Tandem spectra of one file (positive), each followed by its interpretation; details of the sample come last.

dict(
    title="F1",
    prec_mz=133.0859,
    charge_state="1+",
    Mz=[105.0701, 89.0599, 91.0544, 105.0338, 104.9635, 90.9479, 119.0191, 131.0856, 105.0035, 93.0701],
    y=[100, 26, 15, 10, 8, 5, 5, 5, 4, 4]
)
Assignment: Best ion formula, uncertain: C6H13O3+. Another ion of the same compound would help confirm this. Observed at 12.2 min.

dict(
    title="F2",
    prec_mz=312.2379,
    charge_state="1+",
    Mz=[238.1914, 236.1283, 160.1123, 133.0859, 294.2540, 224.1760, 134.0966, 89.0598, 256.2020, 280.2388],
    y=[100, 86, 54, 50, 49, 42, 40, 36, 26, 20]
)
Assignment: Low-mass fragments fit 89.0598 C4H9O2+. Commonly read as 89.0598 (polyethylene glycol unit), though other structures fit. Observed at 12.2 min.

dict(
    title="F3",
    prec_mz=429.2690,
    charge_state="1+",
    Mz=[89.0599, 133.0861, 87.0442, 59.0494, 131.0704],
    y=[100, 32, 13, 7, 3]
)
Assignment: Ion C19H41O10+, likely [M+H]+ of C19H40O10; structure open. Class: Organooxygen compounds. Confidence 0.86. Observed at 12.7 min.
Peak assignments: 59.0494 = C3H7O+; 87.0442 = C4H7O2+; 89.0599 = C4H9O2+; 133.0861 = C6H13O3+
Possible structures for C19H40O10 [M+H]+ (probability): CC(O)COCCOCCOCCOCCOCCOCCOCCOCCO, p=0.13; CC(CO)OCCOCCOCCOCCOCCOCCOCCOCCO (in silico), p=0.06; OCCCOCCOCCOCCOCCOCCOCCOCCOCCO (in silico), p=0.04; nonaethylene glycol monomethyl ether, COCCOCCOCCOCCOCCOCCOCCOCCOCCO, p=0.04; something else, p=0.73

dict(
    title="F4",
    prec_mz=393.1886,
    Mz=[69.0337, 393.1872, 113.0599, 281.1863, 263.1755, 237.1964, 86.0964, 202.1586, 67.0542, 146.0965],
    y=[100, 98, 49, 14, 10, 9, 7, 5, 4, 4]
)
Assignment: Low-mass fragments fit 86.0964 C5H12N+, 69.0337 C4H5O+. Observed at 13.1 min.

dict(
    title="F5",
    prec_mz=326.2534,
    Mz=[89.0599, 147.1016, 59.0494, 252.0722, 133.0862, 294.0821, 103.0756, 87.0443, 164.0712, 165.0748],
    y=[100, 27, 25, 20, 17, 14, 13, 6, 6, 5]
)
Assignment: Best ion formula, uncertain: C15H36NO6+. This spectrum alone may not be enough to confirm it. Confidence 0.67. Observed at 13.3 min.
Peak assignments: 59.0494 = C3H7O+; 87.0443 = C4H7O2+; 89.0599 = C4H9O2+; 103.0756 = C5H11O2+; 133.0862 = C6H13O3+ (C9H23NO3 lost); 147.1016 = C7H15O3+ (C8H21NO3 lost)

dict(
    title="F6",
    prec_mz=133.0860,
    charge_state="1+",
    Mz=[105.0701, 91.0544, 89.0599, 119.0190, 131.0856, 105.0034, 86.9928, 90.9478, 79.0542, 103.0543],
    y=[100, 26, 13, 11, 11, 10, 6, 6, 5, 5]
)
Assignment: Best ion formula, uncertain: C6H13O3+. Another ion of the same compound would help confirm this. Observed at 13.7 min.

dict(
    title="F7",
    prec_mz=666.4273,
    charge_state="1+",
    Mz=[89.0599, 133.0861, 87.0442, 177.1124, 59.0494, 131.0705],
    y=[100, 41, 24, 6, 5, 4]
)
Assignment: Ion C29H64NO15+, likely [M+NH4]+ of C29H60O15; structure open. Class: Organooxygen compounds. Confidence 0.83. Observed at 13.7 min.
Peak assignments: 59.0494 = C3H7O+; 87.0442 = C4H7O2+; 89.0599 = C4H9O2+; 133.0861 = C6H13O3+; 177.1124 = C8H17O4+
Possible structures for C29H60O15 [M+NH4]+ (probability): COCCOCCOCCOCCOCCOCCOCCOCCOCCOCCOCCOCCOCCOCCO, p=0.16; OCCOCCOCCOCCOCCOCCOCCCOCCOCCOCCOCCOCCOCCOCCO (in silico), p=0.06; something else, p=0.78

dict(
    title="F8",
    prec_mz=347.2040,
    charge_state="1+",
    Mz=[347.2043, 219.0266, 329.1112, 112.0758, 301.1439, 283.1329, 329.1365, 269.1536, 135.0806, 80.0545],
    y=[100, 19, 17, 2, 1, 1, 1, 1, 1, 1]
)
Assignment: Ion formula C15H32NaO7+; adduct and structure open. Another ion of the same compound would help confirm this. Observed at 13.8 min.

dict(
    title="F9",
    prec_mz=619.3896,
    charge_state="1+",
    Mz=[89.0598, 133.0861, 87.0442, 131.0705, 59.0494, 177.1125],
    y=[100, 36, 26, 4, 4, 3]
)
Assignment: Best ion formula, uncertain: C28H59O14+. Confidence 0.65. Observed at 14.2 min.
Peak assignments: 59.0494 = C3H7O+; 87.0442 = C4H7O2+; 89.0598 = C4H9O2+; 131.0705 = C6H11O3+; 133.0861 = C6H13O3+

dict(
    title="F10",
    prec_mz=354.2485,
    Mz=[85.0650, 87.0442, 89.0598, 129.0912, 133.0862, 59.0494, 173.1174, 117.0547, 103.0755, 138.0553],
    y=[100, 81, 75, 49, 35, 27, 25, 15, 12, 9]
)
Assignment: Best ion formula, uncertain: C16H36NO7+. Confidence 0.67. Observed at 14.3 min.
Peak assignments: 59.0494 = C3H7O+; 85.0650 = C5H9O+; 87.0442 = C4H7O2+; 89.0598 = C4H9O2+; 103.0755 = C5H11O2+; 117.0547 = C5H9O3+; 129.0912 = C7H13O2+; 133.0862 = C6H13O3+; 138.0553 = C7H8NO2+; 173.1174 = C9H17O3+ (C7H19NO4 lost)

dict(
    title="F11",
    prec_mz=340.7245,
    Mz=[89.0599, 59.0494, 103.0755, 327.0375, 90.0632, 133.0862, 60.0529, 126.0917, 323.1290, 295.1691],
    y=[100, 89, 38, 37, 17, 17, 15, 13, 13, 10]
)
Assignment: Low-mass fragments fit 133.0862 C6H13O3+, 126.0917 C7H12NO+, 89.0599 C4H9O2+, 59.0494 C3H7O+. Commonly read as 133.0862 (polyethylene glycol unit), 89.0599 (polyethylene glycol unit), though other structures fit. Observed at 14.4 min.

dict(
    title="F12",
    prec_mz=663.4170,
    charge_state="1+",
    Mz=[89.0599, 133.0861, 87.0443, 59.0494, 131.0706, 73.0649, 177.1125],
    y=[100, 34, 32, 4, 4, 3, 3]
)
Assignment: Best ion formula, uncertain: C30H63O15+. Class: Organooxygen compounds. Confidence 0.85. Observed at 14.4 min.
Peak assignments: 59.0494 = C3H7O+; 87.0443 = C4H7O2+; 89.0599 = C4H9O2+; 131.0706 = C6H11O3+; 133.0861 = C6H13O3+

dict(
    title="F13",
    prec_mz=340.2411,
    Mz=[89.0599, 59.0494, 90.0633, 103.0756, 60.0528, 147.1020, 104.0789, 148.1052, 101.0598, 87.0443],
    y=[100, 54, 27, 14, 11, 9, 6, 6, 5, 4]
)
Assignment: Ion C16H35O7+, likely [M+H]+ of C16H34O7; structure open. What was isolated is the M+1 isotope of that ion. Confidence 0.74. Observed at 14.5 min.

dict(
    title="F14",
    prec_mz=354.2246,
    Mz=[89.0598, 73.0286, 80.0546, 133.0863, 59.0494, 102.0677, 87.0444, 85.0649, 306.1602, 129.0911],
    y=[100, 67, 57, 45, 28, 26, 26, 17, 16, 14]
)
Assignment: Low-mass fragments fit 133.0863 C6H13O3+, 89.0598 C4H9O2+, 87.0444 C4H7O2+, 73.0286 C3H5O2+, 59.0494 C3H7O+. Commonly read as 133.0863 (polyethylene glycol unit), 89.0598 (polyethylene glycol unit), though other structures fit. Observed at 14.5 min.

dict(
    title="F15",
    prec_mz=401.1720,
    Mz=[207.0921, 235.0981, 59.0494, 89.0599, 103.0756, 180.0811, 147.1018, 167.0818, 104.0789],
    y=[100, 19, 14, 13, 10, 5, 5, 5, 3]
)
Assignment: Ion C22H21N6O2+, likely [M+H]+ of C22H20N6O2; structure open. Confidence 0.81. Observed at 14.5 min.
Peak assignments: 59.0494 = C3H7O+; 103.0756 = C5H11O2+; 167.0818 = C8H11N2O2+; 180.0811 = C13H10N+; 207.0921 = C14H11N2+ (C8H10N4O2 lost); 235.0981 = C14H11N4+ (C8H10N2O2 lost)

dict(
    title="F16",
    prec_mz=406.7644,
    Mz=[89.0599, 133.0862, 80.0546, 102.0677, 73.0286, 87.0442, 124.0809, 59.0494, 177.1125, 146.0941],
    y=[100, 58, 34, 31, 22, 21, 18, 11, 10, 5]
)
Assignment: Low-mass fragments fit 133.0862 C6H13O3+, 89.0599 C4H9O2+, 87.0442 C4H7O2+, 73.0286 C3H5O2+, 59.0494 C3H7O+. Commonly read as 133.0862 (polyethylene glycol unit), 89.0599 (polyethylene glycol unit), though other structures fit. Observed at 14.6 min.

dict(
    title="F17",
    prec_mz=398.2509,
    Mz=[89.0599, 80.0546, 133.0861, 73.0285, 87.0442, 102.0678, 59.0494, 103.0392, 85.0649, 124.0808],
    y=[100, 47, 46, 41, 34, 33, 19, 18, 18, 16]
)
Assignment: Low-mass fragments fit 103.0392 C4H7O3+, 89.0599 C4H9O2+, 87.0442 C4H7O2+, 85.0649 C5H9O+, 73.0285 C3H5O2+, 59.0494 C3H7O+. Commonly read as 89.0599 (polyethylene glycol unit), though other structures fit. Observed at 14.7 min.

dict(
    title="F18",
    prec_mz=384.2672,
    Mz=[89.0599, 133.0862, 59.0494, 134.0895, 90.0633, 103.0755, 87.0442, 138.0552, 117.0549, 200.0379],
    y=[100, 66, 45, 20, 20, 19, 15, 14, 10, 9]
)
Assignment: Low-mass fragments fit 117.0549 C5H9O3+, 103.0755 C5H11O2+, 89.0599 C4H9O2+, 87.0442 C4H7O2+, 59.0494 C3H7O+. Commonly read as 89.0599 (polyethylene glycol unit), though other structures fit. Observed at 14.7 min.

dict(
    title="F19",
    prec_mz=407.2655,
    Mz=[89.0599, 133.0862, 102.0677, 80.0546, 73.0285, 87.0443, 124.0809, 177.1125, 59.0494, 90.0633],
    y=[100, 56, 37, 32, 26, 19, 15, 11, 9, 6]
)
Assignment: Low-mass fragments fit 89.0599 C4H9O2+, 87.0443 C4H7O2+, 73.0285 C3H5O2+, 59.0494 C3H7O+. Commonly read as 89.0599 (polyethylene glycol unit), though other structures fit. Observed at 14.7 min.

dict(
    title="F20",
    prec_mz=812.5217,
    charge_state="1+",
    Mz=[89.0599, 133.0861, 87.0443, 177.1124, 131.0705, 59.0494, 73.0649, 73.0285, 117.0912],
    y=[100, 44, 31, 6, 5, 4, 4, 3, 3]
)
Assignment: Ion C36H78NO18+, likely [M+NH4]+ of C36H74O18; structure open. Confidence 0.89. Observed at 14.7 min.
Peak assignments: 59.0494 = C3H7O+; 87.0443 = C4H7O2+; 89.0599 = C4H9O2+; 131.0705 = C6H11O3+; 133.0861 = C6H13O3+; 177.1124 = C8H17O4+
Possible structures for C36H74O18 [M+NH4]+ (probability): CCC(COCCOCCOCCOCCOCCO)(COCCOCCOCCOCCOCCO)COCCOCCOCCOCCOCCO, p=0.30; CCC(COCCOCCOCCOCCO)(COCCOCCOCCOCCO)COCCOCCOCCOCCOCCOCCOCCO (in silico), p=0.05; CCC(CO)(COCCOCCOCCOCCOCCOCCOCCO)COCCOCCOCCOCCOCCOCCOCCOCCO (in silico), p=0.04; something else, p=0.61

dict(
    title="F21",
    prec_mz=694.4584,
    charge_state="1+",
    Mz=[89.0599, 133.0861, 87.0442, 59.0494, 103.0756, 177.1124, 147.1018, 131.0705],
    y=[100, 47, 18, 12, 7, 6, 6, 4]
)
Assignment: Ion C31H68NO15+, likely [M+NH4]+ of C31H64O15; structure open. Class: Organooxygen compounds. Confidence 0.85. Observed at 14.8 min.
Peak assignments: 59.0494 = C3H7O+; 87.0442 = C4H7O2+; 89.0599 = C4H9O2+; 103.0756 = C5H11O2+; 133.0861 = C6H13O3+; 147.1018 = C7H15O3+; 177.1124 = C8H17O4+

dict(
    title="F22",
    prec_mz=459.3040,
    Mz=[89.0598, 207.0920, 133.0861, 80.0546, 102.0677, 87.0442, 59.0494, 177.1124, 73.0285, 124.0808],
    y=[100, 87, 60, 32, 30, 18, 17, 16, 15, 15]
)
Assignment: Low-mass fragments fit 89.0598 C4H9O2+, 87.0442 C4H7O2+, 73.0285 C3H5O2+, 59.0494 C3H7O+. Commonly read as 89.0598 (polyethylene glycol unit), though other structures fit. Observed at 14.8 min.

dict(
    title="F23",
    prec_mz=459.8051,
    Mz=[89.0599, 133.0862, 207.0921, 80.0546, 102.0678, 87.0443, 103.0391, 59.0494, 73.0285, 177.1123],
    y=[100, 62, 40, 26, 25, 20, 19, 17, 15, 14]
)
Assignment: Low-mass fragments fit 133.0862 C6H13O3+, 103.0391 C4H7O3+, 89.0599 C4H9O2+, 87.0443 C4H7O2+, 73.0285 C3H5O2+, 59.0494 C3H7O+. Commonly read as 133.0862 (polyethylene glycol unit), 89.0599 (polyethylene glycol unit), though other structures fit. Observed at 14.8 min.

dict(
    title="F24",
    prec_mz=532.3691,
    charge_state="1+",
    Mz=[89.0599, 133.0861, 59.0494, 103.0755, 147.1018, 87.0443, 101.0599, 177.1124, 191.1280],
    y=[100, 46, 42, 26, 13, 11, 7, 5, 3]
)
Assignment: Ion C24H54NO11+, likely [M+NH4]+ of C24H50O11; structure open. Class: Organooxygen compounds. Confidence 0.90. Observed at 14.8 min.
Peak assignments: 59.0494 = C3H7O+; 87.0443 = C4H7O2+; 89.0599 = C4H9O2+; 101.0599 = C5H9O2+; 103.0755 = C5H11O2+; 133.0861 = C6H13O3+; 147.1018 = C7H15O3+; 177.1124 = C8H17O4+
Possible structures for C24H50O11 [M+NH4]+ (probability): COCCOCCOCCOCCOCCOCCOCCOCCOCCOCCOC(C)C, p=0.17; something else, p=0.83

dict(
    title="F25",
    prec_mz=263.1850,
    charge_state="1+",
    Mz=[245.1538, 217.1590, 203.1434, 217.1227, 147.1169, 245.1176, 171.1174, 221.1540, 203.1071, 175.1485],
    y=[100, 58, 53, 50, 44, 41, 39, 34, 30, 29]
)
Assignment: Not annotated. Observed at 14.9 min.

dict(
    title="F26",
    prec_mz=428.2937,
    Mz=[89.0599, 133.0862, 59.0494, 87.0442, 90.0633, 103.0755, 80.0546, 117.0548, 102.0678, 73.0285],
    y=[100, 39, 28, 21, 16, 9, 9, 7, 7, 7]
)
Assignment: Ion C20H43O9+, likely [M+H]+ of C20H42O9; structure open. What was isolated is the M+1 isotope of that ion. Confidence 0.92. Observed at 14.9 min.

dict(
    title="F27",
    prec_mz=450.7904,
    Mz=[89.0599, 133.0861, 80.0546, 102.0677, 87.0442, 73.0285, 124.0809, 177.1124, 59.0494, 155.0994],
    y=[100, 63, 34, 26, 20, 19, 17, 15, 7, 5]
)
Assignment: Low-mass fragments fit 89.0599 C4H9O2+, 87.0442 C4H7O2+, 73.0285 C3H5O2+, 59.0494 C3H7O+. Commonly read as 89.0599 (polyethylene glycol unit), though other structures fit. Observed at 14.9 min.

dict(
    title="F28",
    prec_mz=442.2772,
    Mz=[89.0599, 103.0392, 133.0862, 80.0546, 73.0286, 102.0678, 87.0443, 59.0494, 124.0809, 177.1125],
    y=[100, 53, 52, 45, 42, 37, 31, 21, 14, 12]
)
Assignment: Low-mass fragments fit 133.0862 C6H13O3+, 103.0392 C4H7O3+, 89.0599 C4H9O2+, 87.0443 C4H7O2+, 73.0286 C3H5O2+, 59.0494 C3H7O+. Commonly read as 133.0862 (polyethylene glycol unit), 89.0599 (polyethylene glycol unit), though other structures fit. Observed at 14.9 min.

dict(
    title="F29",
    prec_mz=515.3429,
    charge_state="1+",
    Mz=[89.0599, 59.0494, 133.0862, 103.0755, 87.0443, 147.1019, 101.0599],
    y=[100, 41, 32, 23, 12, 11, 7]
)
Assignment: Best ion formula, uncertain: C24H51O11+. Confidence 0.75. Observed at 14.9 min.
Peak assignments: 59.0494 = C3H7O+; 87.0443 = C4H7O2+; 89.0599 = C4H9O2+; 101.0599 = C5H9O2+; 103.0755 = C5H11O2+; 133.0862 = C6H13O3+; 147.1019 = C7H15O3+

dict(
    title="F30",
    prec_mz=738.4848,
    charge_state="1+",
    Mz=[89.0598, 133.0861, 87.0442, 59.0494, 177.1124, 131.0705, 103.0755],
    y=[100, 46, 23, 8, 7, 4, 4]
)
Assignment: Ion C33H72NO16+, likely [M+NH4]+ of C33H68O16; structure open. Class: Organooxygen compounds. Confidence 0.81. Observed at 15.0 min.
Peak assignments: 59.0494 = C3H7O+; 87.0442 = C4H7O2+; 89.0598 = C4H9O2+; 103.0755 = C5H11O2+; 131.0705 = C6H11O3+; 133.0861 = C6H13O3+; 177.1124 = C8H17O4+
Possible structures for C33H68O16 [M+NH4]+ (probability): CCCOCCOCCOCCOCCOCCOCCOCCOCCOCCOCCOCCOCCOCCOCCOCCO, p=0.20; something else, p=0.80

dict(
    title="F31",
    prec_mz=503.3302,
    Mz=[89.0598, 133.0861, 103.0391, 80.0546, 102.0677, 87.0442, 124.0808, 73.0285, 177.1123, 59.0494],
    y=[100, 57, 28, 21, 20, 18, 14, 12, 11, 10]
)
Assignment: Low-mass fragments fit 103.0391 C4H7O3+, 89.0598 C4H9O2+, 87.0442 C4H7O2+, 73.0285 C3H5O2+, 59.0494 C3H7O+. Commonly read as 89.0598 (polyethylene glycol unit), though other structures fit. Observed at 15.0 min.

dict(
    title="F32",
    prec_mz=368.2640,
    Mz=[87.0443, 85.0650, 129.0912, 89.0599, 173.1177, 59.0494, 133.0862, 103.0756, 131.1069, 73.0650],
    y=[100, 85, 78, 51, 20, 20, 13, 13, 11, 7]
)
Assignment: Ion C17H38NO7+, likely [M+NH4]+ of C17H34O7; structure open. A better scan would help confirm this. Confidence 0.78. Observed at 15.1 min.
Peak assignments: 59.0494 = C3H7O+; 73.0650 = C4H9O+; 85.0650 = C5H9O+; 87.0443 = C4H7O2+; 89.0599 = C4H9O2+; 103.0756 = C5H11O2+; 129.0912 = C7H13O2+; 131.1069 = C7H15O2+; 133.0862 = C6H13O3+; 173.1177 = C9H17O3+ (C8H21NO4 lost)

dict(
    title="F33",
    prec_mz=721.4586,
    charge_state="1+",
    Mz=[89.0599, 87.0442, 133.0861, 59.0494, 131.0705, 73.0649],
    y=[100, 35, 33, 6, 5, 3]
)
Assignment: Best ion formula, uncertain: C33H69O16+. Another ion of the same compound would help confirm this. Confidence 0.77. Observed at 15.1 min.
Peak assignments: 59.0494 = C3H7O+; 87.0442 = C4H7O2+; 89.0599 = C4H9O2+; 131.0705 = C6H11O3+; 133.0861 = C6H13O3+

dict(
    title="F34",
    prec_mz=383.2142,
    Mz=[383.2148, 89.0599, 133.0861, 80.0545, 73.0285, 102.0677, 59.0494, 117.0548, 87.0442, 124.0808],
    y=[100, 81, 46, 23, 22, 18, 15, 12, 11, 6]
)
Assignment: Low-mass fragments fit 117.0548 C5H9O3+, 89.0599 C4H9O2+, 87.0442 C4H7O2+, 73.0285 C3H5O2+, 59.0494 C3H7O+. Commonly read as 89.0599 (polyethylene glycol unit), though other structures fit. Observed at 15.1 min.

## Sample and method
MS platform: Q Exactive HF
Extract: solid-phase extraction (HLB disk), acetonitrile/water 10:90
Setting: river, Luxembourg monitoring
Material: river surface water
Method: LC-HRMS Q Exactive HF, positive mode
Title: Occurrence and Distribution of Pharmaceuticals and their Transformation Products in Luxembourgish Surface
